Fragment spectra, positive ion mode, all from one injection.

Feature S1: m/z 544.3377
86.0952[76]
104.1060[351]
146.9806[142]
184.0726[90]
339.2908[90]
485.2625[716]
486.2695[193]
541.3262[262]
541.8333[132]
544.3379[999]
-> Ion C26H52NNaO7P+, likely [M+Na]+ of C26H52NO7P; structure open. It comes off at 276 s.
Peak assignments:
- 86.0952 C5H12N+
- 104.1060 C5H14NO+
- 146.9806 C2H5NaO4P+
- 339.2908 C24H37N+•
- 485.2625 C23H43NaO7P+ loss of C3H9N
- 544.3379 precursor

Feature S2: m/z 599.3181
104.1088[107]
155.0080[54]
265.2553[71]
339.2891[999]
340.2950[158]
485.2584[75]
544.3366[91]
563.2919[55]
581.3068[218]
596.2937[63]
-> A weak lead: LPI 18:1, C27H51O12P, [M+H]+. It comes off at 277 s.
Peak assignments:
- 339.2891 C21H39O3+
- 581.3068 C27H50O11P+ loss of H2O

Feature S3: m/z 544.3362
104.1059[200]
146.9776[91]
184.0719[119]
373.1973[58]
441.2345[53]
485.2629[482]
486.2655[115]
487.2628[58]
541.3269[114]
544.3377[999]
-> Likely the lipid LPC 18:1 (C26H52NO7P, [M+Na]+). It comes off at 277 s.
Peak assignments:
- 104.1059 C5H14NO+
- 441.2345 C21H39NaO6P+
- 485.2629 C23H43NaO7P+ loss of C3H9N
- 544.3377 precursor

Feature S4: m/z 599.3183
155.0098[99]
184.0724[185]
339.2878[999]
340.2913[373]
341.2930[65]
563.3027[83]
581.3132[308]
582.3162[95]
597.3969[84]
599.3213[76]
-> A weak lead: LPI 18:1, C27H51O12P, [M+H]+. It comes off at 278 s.
Peak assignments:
- 155.0098 C3H8O5P+
- 184.0724 C9H12O4+•
- 339.2878 C21H39O3+
- 599.3213 precursor

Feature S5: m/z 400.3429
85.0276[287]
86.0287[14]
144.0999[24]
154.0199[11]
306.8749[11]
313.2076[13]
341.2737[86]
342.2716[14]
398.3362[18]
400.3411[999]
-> Composition C23H46NO4+; not identified further. This scan alone may not settle the call. It comes off at 284 s.
Peak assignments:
- 85.0276 C4H5O2+
- 400.3411 precursor

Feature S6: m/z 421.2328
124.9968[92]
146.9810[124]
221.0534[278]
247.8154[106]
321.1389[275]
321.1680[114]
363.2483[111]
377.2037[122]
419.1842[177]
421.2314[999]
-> Tentatively Tri(butoxyethyl)phosphate, CCCCOCCOP(=O)(OCCOCCCC)OCCOCCCC (C18H39O7P, [M+Na]+). It comes off at 289 s.

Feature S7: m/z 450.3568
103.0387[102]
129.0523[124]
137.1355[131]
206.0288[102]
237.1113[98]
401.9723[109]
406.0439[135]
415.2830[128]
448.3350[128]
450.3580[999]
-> Best ion formula, uncertain: C27H48NO4+. This scan alone may not settle the call. It comes off at 290 s.

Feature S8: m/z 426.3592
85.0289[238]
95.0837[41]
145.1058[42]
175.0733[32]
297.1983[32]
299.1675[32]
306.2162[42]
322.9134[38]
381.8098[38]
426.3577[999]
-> Best ion formula, uncertain: C25H48NO4+. This scan alone may not settle the call. It comes off at 299 s.

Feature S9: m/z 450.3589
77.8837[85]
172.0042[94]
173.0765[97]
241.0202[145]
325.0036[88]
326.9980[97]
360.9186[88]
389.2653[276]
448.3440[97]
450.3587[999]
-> Best ion formula, uncertain: C27H48NO4+. This scan alone may not settle the call. It comes off at 302 s.

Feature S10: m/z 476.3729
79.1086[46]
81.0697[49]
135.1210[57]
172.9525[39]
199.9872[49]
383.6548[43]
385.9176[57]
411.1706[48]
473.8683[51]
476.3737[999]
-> Best ion formula, uncertain: C29H50NO4+. This scan alone may not settle the call. It comes off at 312 s.

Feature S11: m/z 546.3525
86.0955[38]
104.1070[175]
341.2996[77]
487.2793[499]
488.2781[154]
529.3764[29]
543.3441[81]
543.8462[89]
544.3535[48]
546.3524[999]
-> Likely the lipid LPC 18:0 (C26H54NO7P, [M+Na]+). It comes off at 319 s.
Peak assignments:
- 86.0955 C5H12N+
- 104.1070 C5H14NO+
- 487.2793 C23H45NaO7P+ loss of C3H9N
- 546.3524 precursor

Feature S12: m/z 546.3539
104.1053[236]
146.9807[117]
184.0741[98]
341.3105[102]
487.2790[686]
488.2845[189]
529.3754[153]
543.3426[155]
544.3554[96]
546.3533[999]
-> Composition C26H54NNaO7P+; not identified further. This scan alone may not settle the call. It comes off at 320 s.

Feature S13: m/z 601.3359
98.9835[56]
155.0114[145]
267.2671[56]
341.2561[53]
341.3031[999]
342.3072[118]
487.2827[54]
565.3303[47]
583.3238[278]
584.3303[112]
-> Likely the lipid LPI 18:0 (C27H53O12P, [M+H]+). It comes off at 322 s.
Peak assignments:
- 98.9835 H4O4P+
- 267.2671 C18H35O+
- 341.3031 C21H41O3+
- 583.3238 C27H52O11P+ loss of H2O

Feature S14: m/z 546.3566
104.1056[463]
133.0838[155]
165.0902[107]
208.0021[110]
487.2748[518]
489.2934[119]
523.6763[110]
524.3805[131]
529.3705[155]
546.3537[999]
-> Best ion formula, uncertain: C28H53NO7P+. This scan alone may not settle the call. It comes off at 322 s.

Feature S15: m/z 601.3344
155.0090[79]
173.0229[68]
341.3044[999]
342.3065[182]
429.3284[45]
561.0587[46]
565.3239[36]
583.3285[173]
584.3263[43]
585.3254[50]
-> A weak lead: LPI 18:0, C27H53O12P, [M+H]+. This scan alone may not settle the call. It comes off at 323 s.
Peak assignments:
- 155.0090 C3H8O5P+
- 341.3044 C21H41O3+

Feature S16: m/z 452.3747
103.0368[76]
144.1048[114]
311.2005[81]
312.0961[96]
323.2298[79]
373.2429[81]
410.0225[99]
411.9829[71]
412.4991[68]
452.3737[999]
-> Best ion formula, uncertain: C27H50NO4+. This scan alone may not settle the call. It comes off at 323 s.

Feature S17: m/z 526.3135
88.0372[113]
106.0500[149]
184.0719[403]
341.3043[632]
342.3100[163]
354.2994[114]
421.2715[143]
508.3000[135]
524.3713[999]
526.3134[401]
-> Best ion formula, uncertain: C24H49NO9P+. This scan alone may not settle the call. It comes off at 323 s.
Peak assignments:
- 106.0500 C3H8NO3+
- 184.0719 C5H15NO4P+
- 341.3043 C21H41O3+
- 354.2994 C21H40NO3+
- 421.2715 C21H42O6P+
- 508.3000 C24H47NO8P+ loss of H2O
- 526.3134 precursor

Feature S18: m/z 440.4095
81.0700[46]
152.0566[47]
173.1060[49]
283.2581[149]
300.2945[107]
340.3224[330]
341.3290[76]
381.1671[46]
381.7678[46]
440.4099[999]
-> Best ion formula, uncertain: C27H54NO3+. This scan alone may not settle the call. It comes off at 325 s.

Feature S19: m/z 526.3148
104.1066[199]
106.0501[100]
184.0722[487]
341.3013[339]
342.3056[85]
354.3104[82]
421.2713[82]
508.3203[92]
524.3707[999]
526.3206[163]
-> Best ion formula, uncertain: C24H49NO9P+. This scan alone may not settle the call. It comes off at 326 s.

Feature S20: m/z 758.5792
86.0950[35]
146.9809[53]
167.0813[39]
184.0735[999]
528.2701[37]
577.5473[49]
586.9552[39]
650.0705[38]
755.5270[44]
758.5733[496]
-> A weak lead: SM 36:4;O3, C41H77N2O7P, [M+NH4]+. It comes off at 347 s.
Peak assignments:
- 184.0735 C5H15NO4P+
- 758.5733 precursor

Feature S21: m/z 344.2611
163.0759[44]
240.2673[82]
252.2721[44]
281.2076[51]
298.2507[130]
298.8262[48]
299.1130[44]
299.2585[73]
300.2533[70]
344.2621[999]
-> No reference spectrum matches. Formula: undetermined. It comes off at 347 s.

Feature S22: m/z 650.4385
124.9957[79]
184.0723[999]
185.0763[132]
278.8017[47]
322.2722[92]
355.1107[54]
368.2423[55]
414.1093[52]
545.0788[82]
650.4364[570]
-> Likely the lipid PC 25:1;O (C33H64NO9P, [M+H]+). It comes off at 355 s.
Peak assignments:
- 184.0723 C5H15NO4P+
- 322.2722 C20H36NO2+
- 368.2423 C20H34NO5+
- 650.4364 precursor

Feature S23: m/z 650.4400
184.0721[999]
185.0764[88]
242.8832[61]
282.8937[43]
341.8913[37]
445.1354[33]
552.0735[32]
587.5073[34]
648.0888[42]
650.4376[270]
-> A weak lead: PC 25:1;O, C33H64NO9P, [M+H]+. This scan alone may not settle the call. It comes off at 356 s.
Peak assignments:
- 184.0721 C5H15NO4P+
- 650.4376 precursor

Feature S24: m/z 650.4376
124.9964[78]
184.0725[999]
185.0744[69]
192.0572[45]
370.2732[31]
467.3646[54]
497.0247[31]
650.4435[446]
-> A weak lead: PC 25:1;O, C33H64NO9P, [M+H]+. This scan alone may not settle the call. It comes off at 358 s.
Peak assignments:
- 184.0725 C5H15NO4P+
- 467.3646 C28H52O3P+
- 650.4435 precursor

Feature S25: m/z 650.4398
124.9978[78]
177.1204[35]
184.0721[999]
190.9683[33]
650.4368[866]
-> A weak lead: PC 25:1;O, C33H64NO9P, [M+H]+. This scan alone may not settle the call. It comes off at 359 s.
Peak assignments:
- 184.0721 C5H15NO4P+
- 650.4368 precursor

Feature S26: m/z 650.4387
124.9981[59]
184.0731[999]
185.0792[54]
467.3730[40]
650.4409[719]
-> A weak lead: PC 25:1;O, C33H64NO9P, [M+H]+. This scan alone may not settle the call. It comes off at 360 s.
Peak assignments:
- 184.0731 C5H15NO4P+
- 650.4409 precursor

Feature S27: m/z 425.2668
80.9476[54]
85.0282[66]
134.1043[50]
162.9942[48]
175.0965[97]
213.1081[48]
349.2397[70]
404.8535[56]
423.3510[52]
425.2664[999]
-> Best ion formula, uncertain: C25H38NaO4+. Another ion of the same compound would help confirm this. It comes off at 363 s.

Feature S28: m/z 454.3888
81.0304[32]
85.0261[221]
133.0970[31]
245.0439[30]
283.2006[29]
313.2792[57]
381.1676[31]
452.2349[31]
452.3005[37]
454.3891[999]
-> Best ion formula, uncertain: C27H52NO4+. This scan alone may not settle the call. It comes off at 364 s.

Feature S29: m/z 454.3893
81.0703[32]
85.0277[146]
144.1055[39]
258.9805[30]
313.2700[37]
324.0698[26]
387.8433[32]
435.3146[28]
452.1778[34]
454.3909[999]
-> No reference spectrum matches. Formula: undetermined. Low-mass fragments fit 85.0277 C4H5O2+, 81.0703 C6H9+. It comes off at 365 s.

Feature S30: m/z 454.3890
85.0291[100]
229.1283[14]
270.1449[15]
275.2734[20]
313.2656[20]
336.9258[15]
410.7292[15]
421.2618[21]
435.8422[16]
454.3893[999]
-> Best ion formula, uncertain: C27H52NO4+. This scan alone may not settle the call. It comes off at 366 s.

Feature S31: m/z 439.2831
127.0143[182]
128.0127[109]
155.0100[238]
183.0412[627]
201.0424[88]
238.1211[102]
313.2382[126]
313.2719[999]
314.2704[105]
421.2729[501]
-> [M+H]+ of C21H43O7P; a weak lead is CCCCCCCCCCCCCCCC(=O)OCC(O)COP(=O)(O)OCC or something close to it. This scan alone may not settle the call. It comes off at 369 s.
Structure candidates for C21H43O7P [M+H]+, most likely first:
- CCCCCCCCCCCCCCCC(=O)OCC(O)COP(=O)(O)OCC, p=64%
- CCCCCCCCCCCCCCCC(=O)OCC(O)COP(=O)(OC)OC, p=3%
- not listed, p=33%
Peak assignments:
- 127.0143 C2H8O4P+
- 155.0100 C3H8O5P+
- 183.0412 C5H12O5P+
- 313.2719 C19H37O3+

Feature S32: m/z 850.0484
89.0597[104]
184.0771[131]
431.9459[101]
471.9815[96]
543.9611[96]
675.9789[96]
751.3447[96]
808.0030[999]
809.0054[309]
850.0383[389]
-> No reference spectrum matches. Formula: undetermined. Precursor loses C3H6 to 808.0030. Low-mass fragments fit 89.0597 C4H9O2+. It comes off at 369 s.

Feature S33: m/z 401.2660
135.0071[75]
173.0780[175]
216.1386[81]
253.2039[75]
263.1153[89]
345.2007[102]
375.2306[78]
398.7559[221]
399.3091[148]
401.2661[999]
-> Best ion formula, uncertain: C23H38NaO4+. Another ion of the same compound would help confirm this. It comes off at 370 s.

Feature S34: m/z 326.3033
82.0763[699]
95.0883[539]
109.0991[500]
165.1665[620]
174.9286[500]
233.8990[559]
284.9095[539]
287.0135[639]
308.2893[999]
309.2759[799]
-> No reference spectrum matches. Formula: undetermined. Precursor loses NH3 to 309.2759. It comes off at 370 s.

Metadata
Organism: Mus musculus
Mass spectrometer: maXis
Sample: health: autism spectrum disorder model
Data set: CalTech murine model autism study 1st set
